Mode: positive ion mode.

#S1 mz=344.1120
231.064(1.00) (C13H11O4+ loss of C5H7NO2)
230.081(0.40) (C13H12NO3+ loss of C5H6O3)
181.050(0.26) (C9H9O4+ loss of C9H9NO2)
98.985(0.22)
163.076(0.09) (C10H11O2+ loss of C8H7NO4)
232.069(0.08)
101.024(0.07) (C4H5O3+)
105.034(0.07) (C7H5O+)
291.679(0.06)
183.069(0.05)
Interpretation: C18H18NO6+; most likely C18H17NO6 as [M+H]+. No structure assigned. Estimated probability 0.90. Retention 7.6 min.
Structure candidates for C18H17NO6 [M+H]+, most likely first: Pestalamide A, CC(CC(=O)NC(=O)c1coc(Cc2ccccc2)cc1=O)C(=O)O 52% | CC(CC(=O)O)C(=O)NC(=O)c1coc(Cc2ccccc2)cc1=O (in silico) 3% | something else 45%

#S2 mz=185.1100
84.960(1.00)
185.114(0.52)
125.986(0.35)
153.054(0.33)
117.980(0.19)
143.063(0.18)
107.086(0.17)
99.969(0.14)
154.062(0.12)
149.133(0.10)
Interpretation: Losses from the precursor: C3H6 to 143.063. Low-mass fragments fit 149.133 C11H17+, 107.086 C8H11+. Retention 7.8 min.

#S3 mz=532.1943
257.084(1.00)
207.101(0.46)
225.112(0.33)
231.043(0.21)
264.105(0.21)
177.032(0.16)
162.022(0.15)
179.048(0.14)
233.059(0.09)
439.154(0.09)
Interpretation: Formula candidates: C22H34N3O10S+ (score 0.09, explains 100%). Retention 7.8 min.

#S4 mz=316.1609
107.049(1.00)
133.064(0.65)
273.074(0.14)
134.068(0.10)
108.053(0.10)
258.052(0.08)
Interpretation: Low-mass fragments fit 107.049 C7H7O+. Retention 8.4 min.

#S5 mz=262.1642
83.050(1.00) (C5H7O+ loss of C7H17NO4)
127.075(0.57) (C7H11O2+ loss of C5H13NO3)
57.071(0.55) (C4H9+)
145.086(0.36) (C7H13O3+ loss of C5H11NO2)
55.055(0.25) (C4H7+)
85.065(0.25) (C5H9O+ loss of C7H15NO4)
226.049(0.09)
244.059(0.06)
100.112(0.05) (C6H14N+ loss of C6H10O5)
Interpretation: Best ion formula, uncertain: C12H24NO5+. Estimated probability 0.77. Retention 8.5 min.

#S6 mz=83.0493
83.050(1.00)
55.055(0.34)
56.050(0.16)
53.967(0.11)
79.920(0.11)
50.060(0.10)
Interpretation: Composition C5H7O+; not identified further. Another ion of the same compound would help confirm this. Retention 8.5 min.

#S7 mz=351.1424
207.065(1.00) (C11H11O4+ loss of C7H12O3)
249.075(0.64) (C13H13O5+ loss of C5H10O2)
333.074(0.44)
223.096(0.39) (C12H15O4+ loss of C6H8O3)
179.070(0.35) (C10H11O3+ loss of C8H12O4)
139.039(0.32) (C7H7O3+)
165.054(0.30) (C9H9O3+ loss of C9H14O4)
249.112(0.27) (C14H17O4+ loss of C4H6O3)
315.064(0.25)
267.086(0.22) (C13H15O6+ loss of C5H8O)
Interpretation: Best ion formula, uncertain: C18H23O7+. Estimated probability 0.55. Retention 8.7 min.

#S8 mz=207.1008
84.960(1.00)
73.065(0.91) (C4H9O+ loss of C8H6O2)
189.090(0.83) (C12H13O2+ loss of H2O)
207.101(0.52) (precursor)
161.096(0.36) (C11H13O+ loss of CH2O2)
59.050(0.26) (C3H7O+ loss of C9H8O2)
125.986(0.23)
133.101(0.23) (C10H13+ loss of C2H2O3)
123.080(0.21) (C8H11O+ loss of C4H4O2)
165.091(0.18) (C10H13O2+ loss of C2H2O)
Interpretation: C12H15O3+; most likely C12H14O3 as [M+H]+. No structure assigned. Estimated probability 0.82. Retention 9.3 min.

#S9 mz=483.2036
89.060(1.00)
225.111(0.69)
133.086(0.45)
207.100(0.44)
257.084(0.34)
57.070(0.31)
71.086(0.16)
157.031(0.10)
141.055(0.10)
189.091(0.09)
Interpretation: Low-mass fragments fit 141.055 C7H9O3+, 89.060 C4H9O2+, 71.086 C5H11+, 57.070 C4H9+. Often a marker: 89.060 (polyethylene glycol unit); isomers are possible. Retention 10.2 min.

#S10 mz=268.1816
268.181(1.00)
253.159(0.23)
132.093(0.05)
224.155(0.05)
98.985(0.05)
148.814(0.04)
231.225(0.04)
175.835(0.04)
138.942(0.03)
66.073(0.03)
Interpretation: Formula candidates: C17H22N3+ (score 0.20, explains 40%). Retention 11.1 min.

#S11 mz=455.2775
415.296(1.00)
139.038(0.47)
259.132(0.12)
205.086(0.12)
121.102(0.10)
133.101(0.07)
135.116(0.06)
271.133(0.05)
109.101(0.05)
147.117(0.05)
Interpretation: Best ion formula, uncertain: C28H39O5+. Much of the strong signal is not assigned to this ion. Retention 11.1 min.

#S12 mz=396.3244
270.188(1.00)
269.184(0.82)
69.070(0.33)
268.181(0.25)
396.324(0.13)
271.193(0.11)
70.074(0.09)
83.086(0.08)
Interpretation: Low-mass fragments fit 83.086 C6H11+, 69.070 C5H9+. Retention 11.3 min.

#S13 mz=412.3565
377.319(1.00) (C28H41+ loss of H2O + NH3)
159.117(0.29) (C12H15+)
378.323(0.27)
157.101(0.09) (C12H13+)
231.865(0.08)
337.051(0.07)
253.193(0.07)
201.020(0.07)
69.070(0.07) (C5H9+)
105.868(0.07)
Interpretation: Best ion formula, uncertain: C28H46NO+. Estimated probability 0.71. Retention 11.6 min.
Structure candidates for C28H45NO [M+H]+, most likely first: CC(C)C(C)C=CC(C)C1CCC2(N)C3=CC=C4CC(O)CCC4(C)C3CCC12C 10% | something else 90%

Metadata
Listed for the study as a whole: Bacteria, Fungi
Instrument: Q Exactive Plus
Sample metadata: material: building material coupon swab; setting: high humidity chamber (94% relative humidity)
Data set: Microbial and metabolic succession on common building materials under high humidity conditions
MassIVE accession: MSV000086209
